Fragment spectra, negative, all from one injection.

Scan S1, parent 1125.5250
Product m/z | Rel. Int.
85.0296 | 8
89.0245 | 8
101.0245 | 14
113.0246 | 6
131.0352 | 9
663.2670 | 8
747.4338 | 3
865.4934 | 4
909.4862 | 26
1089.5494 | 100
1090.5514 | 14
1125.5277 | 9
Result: Mass differences fit HCl to 1089.5494. Small ions: 131.0352 C5H7O4-, 113.0246 C5H5O3-, 101.0245 C4H5O3-, 89.0245 C3H5O3-, 85.0296 C4H5O2-. Energy setting: 27.5.

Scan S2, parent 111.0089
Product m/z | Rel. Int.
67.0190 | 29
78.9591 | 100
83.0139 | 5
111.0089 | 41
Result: Likely formula C5H4O3 ([M-H]-, ion C5H3O3-). Some main peaks are unassigned, so the spectrum may be mixed. Energy setting: 27.5.

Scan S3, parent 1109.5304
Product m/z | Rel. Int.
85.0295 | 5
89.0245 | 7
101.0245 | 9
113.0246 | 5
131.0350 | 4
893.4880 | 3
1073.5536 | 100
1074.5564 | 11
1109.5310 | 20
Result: Mass differences fit HCl to 1073.5536. Small ions: 101.0245 C4H5O3-, 89.0245 C3H5O3-, 85.0295 C4H5O2-. Energy setting: 27.5.

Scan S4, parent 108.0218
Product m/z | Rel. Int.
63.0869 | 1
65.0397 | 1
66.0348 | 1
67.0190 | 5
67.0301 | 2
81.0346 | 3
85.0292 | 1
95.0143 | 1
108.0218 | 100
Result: Small ions: 95.0143 C5H3O2-, 67.0190 C4H3O-. Energy setting: 27.5.

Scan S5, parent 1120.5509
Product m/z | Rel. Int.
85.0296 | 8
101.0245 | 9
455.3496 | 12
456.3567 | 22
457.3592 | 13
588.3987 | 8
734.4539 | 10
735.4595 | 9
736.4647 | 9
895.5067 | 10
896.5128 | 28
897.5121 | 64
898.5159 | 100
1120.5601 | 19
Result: Small ions: 101.0245 C4H5O3-, 85.0296 C4H5O2-. Energy setting: 27.5.

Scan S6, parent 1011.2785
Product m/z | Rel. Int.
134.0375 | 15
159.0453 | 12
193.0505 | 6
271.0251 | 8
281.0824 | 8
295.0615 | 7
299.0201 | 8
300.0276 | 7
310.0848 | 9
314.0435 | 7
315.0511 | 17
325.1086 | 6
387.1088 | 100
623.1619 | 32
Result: Best ion formula, uncertain: C48H51O24-. Estimated probability 0.83. Energy setting: 27.5.
Fragment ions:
m/z 134.0375 C8H6O2-•
m/z 159.0453 C10H7O2-
m/z 193.0505 C10H9O4-
m/z 281.0824 C17H13O4-
m/z 295.0615 C17H11O5-
m/z 315.0511 C16H11O7-
m/z 325.1086 C19H17O5-
m/z 387.1088 C20H19O8-
m/z 623.1619 C28H31O16-

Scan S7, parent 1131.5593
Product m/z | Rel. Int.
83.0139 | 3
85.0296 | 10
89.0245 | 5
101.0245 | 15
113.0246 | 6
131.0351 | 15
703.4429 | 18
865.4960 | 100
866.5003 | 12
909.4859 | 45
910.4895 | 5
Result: Tentatively CC1OC(OC2C(O)COC(OC3C(OC4CCC5(C)C(CCC6(C)C5CC=C5C7CC(C)(C)CCC7(C(=O)OC7OC(CO)C(O)C(O)C7O)CCC56C)C4(C)C)OC(C(=O)O)C(O)C3O)C2O)C(O)C(O)C1O or a related isomer (C53H84O22, [M+CH3COO]-). Estimated probability 0.59. Energy setting: 27.5.
Fragment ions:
m/z 85.0296 C4H5O2-
m/z 89.0245 C3H5O3-
m/z 101.0245 C4H5O3-
m/z 113.0246 C5H5O3-
m/z 131.0351 C5H7O4-
m/z 703.4429 C40H63O10-
m/z 865.4960 C46H73O15-
m/z 909.4859 C47H73O17-

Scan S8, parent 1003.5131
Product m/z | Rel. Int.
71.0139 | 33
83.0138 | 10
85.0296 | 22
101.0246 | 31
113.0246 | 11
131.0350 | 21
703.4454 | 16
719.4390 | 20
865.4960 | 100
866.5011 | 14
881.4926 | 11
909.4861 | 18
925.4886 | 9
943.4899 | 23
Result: Small ions: 131.0350 C5H7O4-, 113.0246 C5H5O3-, 101.0246 C4H5O3-, 85.0296 C4H5O2-, 83.0138 C4H3O2-, 71.0139 C3H3O2-. Energy setting: 27.5.

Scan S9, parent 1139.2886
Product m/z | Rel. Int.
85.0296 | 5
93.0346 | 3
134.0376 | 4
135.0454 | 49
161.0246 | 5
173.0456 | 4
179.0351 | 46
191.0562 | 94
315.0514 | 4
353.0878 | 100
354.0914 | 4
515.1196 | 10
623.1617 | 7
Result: Best ion formula, uncertain: C53H55O28-. Estimated probability 0.60. Energy setting: 27.5.
Fragment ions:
m/z 85.0296 C4H5O2-
m/z 135.0454 C8H7O2-
m/z 161.0246 C9H5O3-
m/z 179.0351 C9H7O4-
m/z 191.0562 C7H11O6-
m/z 353.0878 C16H17O9-
m/z 515.1196 C25H23O12-

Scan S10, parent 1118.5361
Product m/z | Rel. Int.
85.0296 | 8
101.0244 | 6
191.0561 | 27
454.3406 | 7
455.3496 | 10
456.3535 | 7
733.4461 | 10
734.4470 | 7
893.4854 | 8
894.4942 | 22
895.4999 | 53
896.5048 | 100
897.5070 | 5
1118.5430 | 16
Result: Small ions: 101.0244 C4H5O3-, 85.0296 C4H5O2-. Energy setting: 27.5.

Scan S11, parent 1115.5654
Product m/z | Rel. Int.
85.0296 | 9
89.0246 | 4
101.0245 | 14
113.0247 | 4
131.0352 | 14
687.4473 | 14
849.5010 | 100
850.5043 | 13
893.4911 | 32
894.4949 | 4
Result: Best ion formula, uncertain: C55H87O23-. Estimated probability 0.79. Energy setting: 27.5.
Fragment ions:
m/z 85.0296 C4H5O2-
m/z 89.0246 C3H5O3-
m/z 101.0245 C4H5O3-
m/z 113.0247 C5H5O3-
m/z 131.0352 C5H7O4-
m/z 687.4473 C40H63O9-
m/z 849.5010 C46H73O14-
m/z 893.4911 C47H73O16-

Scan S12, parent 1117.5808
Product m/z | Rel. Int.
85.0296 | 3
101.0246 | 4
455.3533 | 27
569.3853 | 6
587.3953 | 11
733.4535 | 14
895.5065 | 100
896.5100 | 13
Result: Likely formula C53H86O21 ([M+CH3COO]-, ion C55H89O23-). Likely class: Prenol lipids. Estimated probability 1.00. Energy setting: 27.5.
Fragment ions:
m/z 455.3533 C30H47O3-
m/z 733.4535 C41H65O11-
m/z 895.5065 C47H75O16-
Possible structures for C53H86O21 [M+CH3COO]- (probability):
CC1OC(OC2C(OC3CCC4(C)C(CCC5(C)C4CC=C4C6CC(C)(C)CCC6(C(=O)OC6OC(CO)C(O)C(O)C6O)CCC45C)C3(C)C)OCC(OC3OC(CO)C(O)C(O)C3O)C2O)C(O)C(O)C1O, p=0.24
Pulchinenoside E2, CC1OC(OC2C(OC3CCC4(C)C(CCC5(C)C4CC=C4C6CC(C)(C)CCC6(C(=O)O)CCC45C)C3(C)C)OCC(O)C2O)C(O)C(OC2OC(CO)C(OC3OC(CO)C(O)C(O)C3O)C(O)C2O)C1O, p=0.10
CC1OC(OC2C(OC3COC(OC4CCC5(C)C(CCC6(C)C5CC=C5C7CC(C)(C)CCC7(C(=O)O)CCC56C)C4(C)C)C(O)C3O)OC(CO)C(O)C2O)C(O)C(OC2OC(CO)C(O)C(O)C2O)C1O, p=0.06
CC1OC(OC2C(O)COC(OC3CCC4(C)C(CCC5(C)C4CC=C4C6CC(C)(C)CCC6(C(=O)OC6OC(CO)C(O)C(O)C6O)CCC45C)C3(C)C)C2O)C(O)C(OC2OC(CO)C(O)C(O)C2O)C1O (in silico), p=0.04
not listed, p=0.56

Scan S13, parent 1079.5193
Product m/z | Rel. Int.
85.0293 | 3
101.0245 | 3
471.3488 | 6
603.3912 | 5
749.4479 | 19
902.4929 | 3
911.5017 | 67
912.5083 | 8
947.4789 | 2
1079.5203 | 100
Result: Likely formula C52H84O21 ([M+Cl]-, ion C52H84ClO21-). Energy setting: 27.5.

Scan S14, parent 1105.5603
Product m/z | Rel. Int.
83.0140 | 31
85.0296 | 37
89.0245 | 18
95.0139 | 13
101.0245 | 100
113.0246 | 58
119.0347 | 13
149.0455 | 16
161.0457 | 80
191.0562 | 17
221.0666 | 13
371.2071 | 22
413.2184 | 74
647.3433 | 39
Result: Small ions: 161.0457 C6H9O5-, 149.0455 C5H9O5-, 113.0246 C5H5O3-, 101.0245 C4H5O3-, 95.0139 C5H3O2-, 89.0245 C3H5O3-, 85.0296 C4H5O2-, 83.0140 C4H3O2-. Commonly read as 161.0457 (hexose fragment), 113.0246 (hexuronic acid or hexose fragment), 89.0245 (lactate), though other structures fit. Energy setting: 27.5.

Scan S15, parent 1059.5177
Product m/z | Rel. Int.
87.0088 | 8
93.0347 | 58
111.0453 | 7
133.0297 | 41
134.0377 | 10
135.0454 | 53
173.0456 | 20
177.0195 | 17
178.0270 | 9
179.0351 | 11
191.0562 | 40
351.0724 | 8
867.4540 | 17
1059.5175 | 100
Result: Small ions: 111.0453 C6H7O2-, 93.0347 C6H5O-, 87.0088 C3H3O3-. Commonly read as 93.0347 (phenolate), though other structures fit. Energy setting: 27.5.

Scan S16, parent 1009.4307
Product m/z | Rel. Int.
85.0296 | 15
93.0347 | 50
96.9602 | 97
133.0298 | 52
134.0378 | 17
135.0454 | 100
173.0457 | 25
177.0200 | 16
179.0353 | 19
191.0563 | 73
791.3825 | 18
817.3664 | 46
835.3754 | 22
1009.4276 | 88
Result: Small ions: 173.0457 C7H9O5-, 93.0347 C6H5O-, 85.0296 C4H5O2-. Commonly read as 93.0347 (phenolate), though other structures fit. Energy setting: 27.5.

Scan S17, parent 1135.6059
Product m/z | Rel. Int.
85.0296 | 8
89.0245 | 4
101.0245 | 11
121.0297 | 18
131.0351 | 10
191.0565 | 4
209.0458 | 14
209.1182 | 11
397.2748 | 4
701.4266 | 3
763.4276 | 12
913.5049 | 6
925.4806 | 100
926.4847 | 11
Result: Small ions: 131.0351 C5H7O4-, 101.0245 C4H5O3-, 85.0296 C4H5O2-. Energy setting: 27.5.

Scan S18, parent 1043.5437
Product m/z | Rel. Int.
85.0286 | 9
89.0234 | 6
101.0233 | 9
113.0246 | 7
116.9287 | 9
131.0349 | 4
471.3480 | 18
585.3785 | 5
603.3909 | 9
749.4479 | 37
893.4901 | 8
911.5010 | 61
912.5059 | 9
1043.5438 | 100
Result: Mass differences fit C5H8O4 to 911.5010. Small ions: 131.0349 C5H7O4-, 113.0246 C5H5O3-. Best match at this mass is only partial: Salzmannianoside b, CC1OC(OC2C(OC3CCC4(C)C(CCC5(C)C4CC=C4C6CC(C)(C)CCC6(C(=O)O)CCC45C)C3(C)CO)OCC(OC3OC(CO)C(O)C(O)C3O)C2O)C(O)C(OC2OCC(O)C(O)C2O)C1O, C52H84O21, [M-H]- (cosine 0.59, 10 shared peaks). Energy setting: 27.5.

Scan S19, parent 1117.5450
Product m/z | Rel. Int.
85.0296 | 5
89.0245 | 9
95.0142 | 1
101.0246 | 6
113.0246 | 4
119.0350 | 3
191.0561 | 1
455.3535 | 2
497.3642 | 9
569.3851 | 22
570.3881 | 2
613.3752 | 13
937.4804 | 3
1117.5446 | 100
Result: The ion is C54H85O24-. Likely class: Prenol lipids. Estimated probability 0.97. Energy setting: 27.5.
Fragment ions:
m/z 85.0296 C4H5O2-
m/z 89.0245 C3H5O3-
m/z 95.0142 C5H3O2-
m/z 101.0246 C4H5O3-
m/z 113.0246 C5H5O3-
m/z 119.0350 C4H7O4-
m/z 191.0561 C7H11O6-
m/z 455.3535 C30H47O3-
m/z 497.3642 C32H49O4-
m/z 937.4804 C48H73O18-
m/z 1117.5446 C54H85O24- precursor

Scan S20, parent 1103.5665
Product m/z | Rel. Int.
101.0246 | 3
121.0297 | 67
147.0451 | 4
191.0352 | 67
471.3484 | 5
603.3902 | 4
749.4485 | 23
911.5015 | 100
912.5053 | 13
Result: Likely formula C53H86O21 ([M+HCOO]-, ion C54H87O23-). Estimated probability 0.74. Energy setting: 27.5.
Fragment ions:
m/z 121.0297 C7H5O2-
m/z 147.0451 C9H7O2-
m/z 191.0352 C10H7O4-
m/z 471.3484 C30H47O4-
m/z 749.4485 C41H65O12-
m/z 911.5015 C47H75O17-

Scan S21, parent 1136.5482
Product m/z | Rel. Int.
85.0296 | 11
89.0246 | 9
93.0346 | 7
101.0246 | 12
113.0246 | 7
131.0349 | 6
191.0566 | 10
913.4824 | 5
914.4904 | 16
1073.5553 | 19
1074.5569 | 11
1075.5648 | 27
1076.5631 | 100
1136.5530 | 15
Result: Small ions: 113.0246 C5H5O3-, 101.0246 C4H5O3-, 93.0346 C6H5O-, 89.0246 C3H5O3-, 85.0296 C4H5O2-. Energy setting: 27.5.

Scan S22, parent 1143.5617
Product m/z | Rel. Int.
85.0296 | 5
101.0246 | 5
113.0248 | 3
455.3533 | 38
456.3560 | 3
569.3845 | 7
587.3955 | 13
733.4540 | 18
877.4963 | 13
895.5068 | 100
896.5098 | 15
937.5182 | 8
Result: Best ion formula, uncertain: C56H87O24-. Likely class: Prenol lipids. Estimated probability 0.61. Energy setting: 27.5.
Fragment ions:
m/z 85.0296 C4H5O2-
m/z 101.0246 C4H5O3-
m/z 455.3533 C30H47O3-
m/z 733.4540 C41H65O11-
m/z 877.4963 C47H73O15-
m/z 895.5068 C47H75O16-
m/z 937.5182 C49H77O17-

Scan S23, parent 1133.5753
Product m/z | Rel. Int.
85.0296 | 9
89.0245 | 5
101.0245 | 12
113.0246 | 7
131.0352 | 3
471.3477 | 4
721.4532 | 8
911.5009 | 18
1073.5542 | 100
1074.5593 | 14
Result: Mass differences fit C2H4O2 to 1073.5542. Small ions: 113.0246 C5H5O3-, 101.0245 C4H5O3-, 85.0296 C4H5O2-. Energy setting: 27.5.

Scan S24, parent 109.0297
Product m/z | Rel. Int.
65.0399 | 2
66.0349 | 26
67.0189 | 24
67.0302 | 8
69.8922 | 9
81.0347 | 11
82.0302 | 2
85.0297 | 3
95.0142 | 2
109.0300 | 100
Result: Likely formula C6H6O2 ([M-H]-, ion C6H5O2-). Energy setting: 27.5.

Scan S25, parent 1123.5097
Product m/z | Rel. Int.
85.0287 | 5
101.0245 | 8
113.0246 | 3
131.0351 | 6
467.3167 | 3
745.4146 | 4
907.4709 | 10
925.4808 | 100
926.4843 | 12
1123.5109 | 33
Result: Small ions: 131.0351 C5H7O4-, 101.0245 C4H5O3-. Energy setting: 27.5.

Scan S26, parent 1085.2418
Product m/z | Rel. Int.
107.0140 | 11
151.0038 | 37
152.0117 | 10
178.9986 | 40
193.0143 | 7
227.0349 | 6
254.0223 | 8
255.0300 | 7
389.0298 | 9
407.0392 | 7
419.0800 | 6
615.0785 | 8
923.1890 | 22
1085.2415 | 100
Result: Mass differences fit C6H10O5 to 923.1890. Energy setting: 27.5.

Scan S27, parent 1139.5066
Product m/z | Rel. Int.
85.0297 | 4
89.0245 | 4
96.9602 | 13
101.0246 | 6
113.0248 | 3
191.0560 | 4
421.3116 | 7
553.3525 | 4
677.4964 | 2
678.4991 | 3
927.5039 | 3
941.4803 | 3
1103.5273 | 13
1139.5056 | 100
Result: Small ions: 113.0248 C5H5O3-, 101.0246 C4H5O3-, 89.0245 C3H5O3-, 85.0297 C4H5O2-. Commonly read as 113.0248 (hexuronic acid or hexose fragment), 89.0245 (lactate), though other structures fit. Energy setting: 27.5.

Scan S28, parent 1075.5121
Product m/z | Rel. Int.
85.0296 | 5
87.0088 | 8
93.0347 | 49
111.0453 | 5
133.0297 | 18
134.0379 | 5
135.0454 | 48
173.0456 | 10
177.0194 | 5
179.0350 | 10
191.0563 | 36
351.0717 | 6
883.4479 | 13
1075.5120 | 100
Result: Small ions: 173.0456 C7H9O5-, 111.0453 C6H7O2-, 93.0347 C6H5O-, 87.0088 C3H3O3-, 85.0296 C4H5O2-. Commonly read as 93.0347 (phenolate), though other structures fit. Energy setting: 27.5.

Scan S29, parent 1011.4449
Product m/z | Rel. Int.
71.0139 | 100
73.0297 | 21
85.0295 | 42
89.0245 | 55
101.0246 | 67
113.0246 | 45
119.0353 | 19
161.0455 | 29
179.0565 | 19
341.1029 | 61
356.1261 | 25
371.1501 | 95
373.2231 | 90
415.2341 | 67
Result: Small ions: 119.0353 C4H7O4-, 113.0246 C5H5O3-, 101.0246 C4H5O3-, 89.0245 C3H5O3-, 85.0295 C4H5O2-, 73.0297 C3H5O2-, 71.0139 C3H3O2-. Commonly read as 113.0246 (hexuronic acid or hexose fragment), 89.0245 (lactate), though other structures fit. Energy setting: 27.5.

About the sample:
Source given for the study: Ilex latifolia
Instrument: Q Exactive
Study: Reference metabolome of Ilex latifolia, several tissues, redundant spectra removed
